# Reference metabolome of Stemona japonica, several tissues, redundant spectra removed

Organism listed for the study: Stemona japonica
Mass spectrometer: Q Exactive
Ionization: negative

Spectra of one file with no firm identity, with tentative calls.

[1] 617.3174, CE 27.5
m/z: 59.014, intensity: 27, id: C2H3O2-
m/z: 71.014, intensity: 7, id: C3H3O2-
m/z: 83.050, intensity: 5, id: C5H7O-
m/z: 101.024, intensity: 5, id: C4H5O3-
m/z: 139.040, intensity: 5, id: C7H7O3-
m/z: 171.103, intensity: 100, id: C9H15O3-
m/z: 209.118, intensity: 89, id: C12H17O3-
m/z: 227.129, intensity: 13, id: C12H19O4-
m/z: 253.093, intensity: 8, id: C9H17O8-
m/z: 513.306, intensity: 27, id: C27H45O9-
m/z: 531.318, intensity: 12, id: C27H47O10- (loss of C3H2O3)
m/z: 573.327, intensity: 5, id: C29H49O11- (loss of CO2)
Result: Ion C30H49O13-, likely [M-H]- of C30H50O13; structure open. Likely class: Fatty Acyls. Estimated probability 0.88.

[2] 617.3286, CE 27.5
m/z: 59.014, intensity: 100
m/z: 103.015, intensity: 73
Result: Formula candidates: C29H49N2O12- 0.64. If C29H49N2O12-: fragment formulas: 103.015 C2H3N2O3-, 59.014 C2H3O2-.

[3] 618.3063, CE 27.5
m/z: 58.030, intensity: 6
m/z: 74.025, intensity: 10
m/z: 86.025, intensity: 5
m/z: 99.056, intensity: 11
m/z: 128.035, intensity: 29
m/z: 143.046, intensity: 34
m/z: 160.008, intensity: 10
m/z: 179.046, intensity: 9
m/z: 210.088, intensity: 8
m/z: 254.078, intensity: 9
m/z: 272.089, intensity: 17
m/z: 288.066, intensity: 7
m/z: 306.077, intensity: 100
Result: Formula candidates: C28H48N3O10S- 0.75. Top candidate: [M-H]- of C28H49N3O10S. If C28H48N3O10S-: assigned ions: 272.089 C10H14N3O6-, 254.078 C10H12N3O5-, 210.088 C9H12N3O3-, 179.046 C8H7N2O3-, 160.008 C5H6NO3S-, 143.046 C5H7N2O3-, 128.035 C5H6NO3-, 99.056 C4H7N2O-, 86.025 C3H4NO2-, 74.025 C2H4NO2-, 58.030 C2H4NO-.

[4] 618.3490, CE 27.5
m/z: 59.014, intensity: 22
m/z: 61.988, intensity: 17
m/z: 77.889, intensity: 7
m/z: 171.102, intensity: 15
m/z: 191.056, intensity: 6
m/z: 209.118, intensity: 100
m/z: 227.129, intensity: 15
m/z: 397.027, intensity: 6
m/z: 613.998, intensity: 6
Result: Formula candidates: C30H52NO12- 0.87. If C30H52NO12-: peaks explained: 227.129 C12H19O4-, 209.118 C12H17O3-, 191.056 C7H11O6-, 171.102 C9H15O3-, 59.014 C2H3O2-.

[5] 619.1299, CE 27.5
m/z: 71.014, intensity: 12, id: C3H3O2-
m/z: 91.019, intensity: 4
m/z: 115.004, intensity: 7, id: C4H3O4-
m/z: 123.045, intensity: 24, id: C7H7O2-
m/z: 152.011, intensity: 6
m/z: 167.035, intensity: 100, id: C8H7O4-
m/z: 283.046, intensity: 10, id: C12H11O8-
Result: Tentative composition C28H27O16-. Estimated probability 0.75.

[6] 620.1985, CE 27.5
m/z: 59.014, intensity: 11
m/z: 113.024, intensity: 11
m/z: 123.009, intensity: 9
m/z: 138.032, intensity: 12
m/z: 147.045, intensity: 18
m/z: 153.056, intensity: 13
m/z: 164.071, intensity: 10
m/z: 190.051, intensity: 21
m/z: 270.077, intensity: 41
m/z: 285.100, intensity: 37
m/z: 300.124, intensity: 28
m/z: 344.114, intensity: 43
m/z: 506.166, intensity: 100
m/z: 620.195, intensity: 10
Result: Formula candidates: C29H34NO14- 0.88. Top candidate: [M-H]- of C29H35NO14. If C29H34NO14-: peaks explained: 506.166 C24H28NO11-, 344.114 C18H18NO6-, 300.124 C17H18NO4-, 270.077 C15H12NO4-, 190.051 C10H8NO3-, 164.071 C9H10NO2-, 153.056 C8H9O3-, 147.045 C9H7O2-, 113.024 C5H5O3-, 59.014 C2H3O2-.

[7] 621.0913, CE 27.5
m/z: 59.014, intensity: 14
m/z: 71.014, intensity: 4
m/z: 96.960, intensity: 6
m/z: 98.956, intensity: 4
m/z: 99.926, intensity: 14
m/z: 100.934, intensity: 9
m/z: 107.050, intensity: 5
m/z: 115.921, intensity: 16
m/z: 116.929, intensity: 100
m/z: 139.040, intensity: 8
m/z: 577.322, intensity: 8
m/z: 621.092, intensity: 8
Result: Small ions: 139.040 C7H7O3-, 59.014 C2H3O2-.

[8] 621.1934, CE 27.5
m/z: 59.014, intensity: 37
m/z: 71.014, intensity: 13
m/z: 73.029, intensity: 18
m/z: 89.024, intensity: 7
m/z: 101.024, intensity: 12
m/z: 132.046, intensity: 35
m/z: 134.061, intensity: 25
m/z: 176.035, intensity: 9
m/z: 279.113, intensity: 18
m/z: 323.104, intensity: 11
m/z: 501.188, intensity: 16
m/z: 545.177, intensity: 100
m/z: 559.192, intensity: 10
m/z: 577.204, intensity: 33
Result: Mass differences fit CO2 to 577.204. Formula candidates: C28H33N2O14- 0.58. Top candidate: [M-H]- of C28H34N2O14. If C28H33N2O14-: main product ions: 577.204 C27H33N2O12-, 559.192 C27H31N2O11-, 545.177 C26H29N2O11-, 501.188 C25H29N2O9-, 323.104 C18H15N2O4-, 279.113 C17H15N2O2-, 176.035 C9H6NO3-, 134.061 C8H8NO-, 132.046 C8H6NO-, 101.024 C4H5O3-, 89.024 C3H5O3-, 73.029 C3H5O2-, 71.014 C3H3O2-, 59.014 C2H3O2-.

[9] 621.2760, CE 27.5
m/z: 59.014, intensity: 100, id: C2H3O2-
m/z: 71.014, intensity: 37, id: C3H3O2-
m/z: 73.030, intensity: 24, id: C3H5O2-
m/z: 83.014, intensity: 4, id: C4H3O2-
m/z: 85.029, intensity: 10, id: C4H5O2-
m/z: 89.024, intensity: 25, id: C3H5O3-
m/z: 101.024, intensity: 26, id: C4H5O3-
m/z: 113.024, intensity: 25, id: C5H5O3-
m/z: 119.035, intensity: 9, id: C4H7O4-
m/z: 179.056, intensity: 8, id: C6H11O6-
m/z: 399.003, intensity: 10
m/z: 517.265, intensity: 42, id: C25H41O11-
m/z: 535.274, intensity: 26
m/z: 577.283, intensity: 7
Result: Ion C28H45O15-, likely [M-H]- of C28H46O15; structure open. Estimated probability 0.75.

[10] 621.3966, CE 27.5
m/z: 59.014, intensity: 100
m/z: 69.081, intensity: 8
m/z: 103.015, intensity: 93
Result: Formula candidates: C30H57N2O11- 0.55. If C30H57N2O11-: fragments: 103.015 C2H3N2O3-, 59.014 C2H3O2-.

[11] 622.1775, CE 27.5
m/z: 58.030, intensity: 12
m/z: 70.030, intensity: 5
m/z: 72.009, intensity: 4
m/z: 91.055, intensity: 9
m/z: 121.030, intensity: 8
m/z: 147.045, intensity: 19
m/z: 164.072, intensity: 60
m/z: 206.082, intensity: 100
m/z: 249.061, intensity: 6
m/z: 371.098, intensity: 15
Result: Formula candidates: C28H32NO15- 0.85; C21H37NO18P- 0.12. Top candidate: [M-H]- of C28H33NO15. If C28H32NO15-: main product ions: 371.098 C16H19O10-, 249.061 C9H13O8-, 206.082 C11H12NO3-, 164.072 C9H10NO2-, 147.045 C9H7O2-, 121.030 C7H5O2-, 91.055 C7H7-, 72.009 C2H2NO2-, 70.030 C3H4NO-, 58.030 C2H4NO-.

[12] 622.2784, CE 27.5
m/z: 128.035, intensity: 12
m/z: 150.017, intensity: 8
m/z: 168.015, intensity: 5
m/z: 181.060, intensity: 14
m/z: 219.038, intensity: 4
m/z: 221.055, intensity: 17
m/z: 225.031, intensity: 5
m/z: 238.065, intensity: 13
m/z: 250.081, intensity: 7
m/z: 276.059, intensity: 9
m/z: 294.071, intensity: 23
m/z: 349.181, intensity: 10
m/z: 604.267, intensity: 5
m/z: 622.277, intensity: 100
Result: Mass differences fit H2O to 604.267. Small ions: 128.035 C5H6NO3-.

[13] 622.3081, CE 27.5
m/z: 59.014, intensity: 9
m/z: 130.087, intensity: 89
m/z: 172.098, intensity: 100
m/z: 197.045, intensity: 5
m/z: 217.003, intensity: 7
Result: Small ions: 172.098 C8H14NO3-, 130.087 C6H12NO2-, 59.014 C2H3O2-.

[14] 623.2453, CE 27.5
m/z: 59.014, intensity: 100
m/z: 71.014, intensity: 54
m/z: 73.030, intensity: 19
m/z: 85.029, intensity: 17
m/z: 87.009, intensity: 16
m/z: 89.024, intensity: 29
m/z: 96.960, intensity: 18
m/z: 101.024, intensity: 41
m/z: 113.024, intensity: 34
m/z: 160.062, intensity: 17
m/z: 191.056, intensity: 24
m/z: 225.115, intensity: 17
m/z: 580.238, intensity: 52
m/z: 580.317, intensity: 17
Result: Mass differences fit HNCO to 580.238. Small ions: 160.062 C6H10NO4-, 113.024 C5H5O3-, 101.024 C4H5O3-, 89.024 C3H5O3-, 87.009 C3H3O3-, 85.029 C4H5O2-, 73.030 C3H5O2-, 71.014 C3H3O2-, 59.014 C2H3O2-. Possible markers: 113.024 (hexuronic acid or hexose fragment), 89.024 (lactate). Formula candidates: C29H39N2O13- 0.26.

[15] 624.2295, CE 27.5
m/z: 59.014, intensity: 19, id: C2H3O2-
m/z: 61.988, intensity: 7
m/z: 71.014, intensity: 17, id: C3H3O2-
m/z: 73.029, intensity: 4, id: C3H5O2-
m/z: 85.029, intensity: 4, id: C4H5O2-
m/z: 89.025, intensity: 9, id: C3H5O3-
m/z: 101.024, intensity: 14, id: C4H5O3-
m/z: 106.043, intensity: 17, id: C7H6O-•
m/z: 113.024, intensity: 7, id: C5H5O3-
m/z: 143.035, intensity: 5, id: C6H7O4-
m/z: 161.046, intensity: 8, id: C6H9O5-
m/z: 257.118, intensity: 100, id: C16H17O3-
m/z: 581.224, intensity: 44, id: C28H37O13- (loss of HNCO)
Result: Tentative composition C29H38NO14-. Estimated probability 0.84.
